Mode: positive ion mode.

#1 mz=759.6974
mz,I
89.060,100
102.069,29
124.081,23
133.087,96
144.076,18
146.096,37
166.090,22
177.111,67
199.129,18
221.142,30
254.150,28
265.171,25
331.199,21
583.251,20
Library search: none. Formula: undetermined. Small ions: 146.096 C10H12N+, 89.060 C4H9O2+. It comes off at 4.2 min.

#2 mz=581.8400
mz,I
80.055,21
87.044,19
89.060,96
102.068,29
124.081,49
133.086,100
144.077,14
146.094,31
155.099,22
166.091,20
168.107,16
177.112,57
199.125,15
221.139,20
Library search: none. Formula: undetermined. Small ions: 89.060 C4H9O2+, 87.044 C4H7O2+. It comes off at 4.3 min.

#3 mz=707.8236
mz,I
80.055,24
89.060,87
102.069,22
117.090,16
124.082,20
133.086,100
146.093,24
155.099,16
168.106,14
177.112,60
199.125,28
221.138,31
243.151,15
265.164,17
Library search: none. Formula: undetermined. Small ions: 89.060 C4H9O2+. It comes off at 4.3 min.

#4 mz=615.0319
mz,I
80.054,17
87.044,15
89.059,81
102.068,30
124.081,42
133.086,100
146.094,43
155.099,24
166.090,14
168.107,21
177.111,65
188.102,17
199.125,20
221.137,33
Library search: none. Formula: undetermined. Small ions: 89.059 C4H9O2+, 87.044 C4H7O2+. It comes off at 4.3 min.

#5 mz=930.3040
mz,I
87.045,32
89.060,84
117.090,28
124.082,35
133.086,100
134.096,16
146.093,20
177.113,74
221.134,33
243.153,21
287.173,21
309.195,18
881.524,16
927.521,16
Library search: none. Formula: undetermined. Small ions: 89.060 C4H9O2+, 87.045 C4H7O2+. It comes off at 4.3 min.

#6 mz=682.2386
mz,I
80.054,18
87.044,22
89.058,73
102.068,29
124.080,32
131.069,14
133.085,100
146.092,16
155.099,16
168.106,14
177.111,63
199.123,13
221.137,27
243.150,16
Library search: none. Formula: undetermined. Small ions: 87.044 C4H7O2+. It comes off at 4.4 min.

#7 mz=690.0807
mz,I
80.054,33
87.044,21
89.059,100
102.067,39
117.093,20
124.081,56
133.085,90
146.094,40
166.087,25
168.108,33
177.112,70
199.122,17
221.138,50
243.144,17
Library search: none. Formula: undetermined. Small ions: 89.059 C4H9O2+, 87.044 C4H7O2+. It comes off at 4.4 min.

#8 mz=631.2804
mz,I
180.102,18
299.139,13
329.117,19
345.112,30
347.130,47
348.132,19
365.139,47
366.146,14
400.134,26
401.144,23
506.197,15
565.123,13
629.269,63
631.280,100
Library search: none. Formula: undetermined. It comes off at 4.7 min.

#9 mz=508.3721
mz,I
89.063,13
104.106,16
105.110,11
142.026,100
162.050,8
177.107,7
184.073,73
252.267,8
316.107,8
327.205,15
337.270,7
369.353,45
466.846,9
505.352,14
Likely formula C26H54NO6P ([M+H]+, ion C26H55NO6P+). This scan alone may not settle the call. Estimated probability 0.73. It comes off at 6.7 min.
Peak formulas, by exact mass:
142.026: C2H9NO4P+
184.073: C5H15NO4P+
252.267: C17H34N+

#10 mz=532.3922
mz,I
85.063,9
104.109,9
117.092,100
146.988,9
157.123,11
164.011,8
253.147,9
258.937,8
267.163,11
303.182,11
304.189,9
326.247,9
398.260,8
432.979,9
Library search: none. Formula: undetermined. Small ions: 157.123 C9H17O2+, 117.092 C6H13O2+. It comes off at 6.9 min.

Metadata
Species: Homo sapiens
MS platform: impact
Preparation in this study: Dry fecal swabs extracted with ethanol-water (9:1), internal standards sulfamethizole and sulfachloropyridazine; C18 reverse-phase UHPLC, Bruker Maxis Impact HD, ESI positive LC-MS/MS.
Clinical group: healthy
Time: day 2
Material: feces
Extract: ethanol-water (9:1)
Method: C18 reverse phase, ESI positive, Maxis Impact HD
Project: Malawi Legume Study
Repository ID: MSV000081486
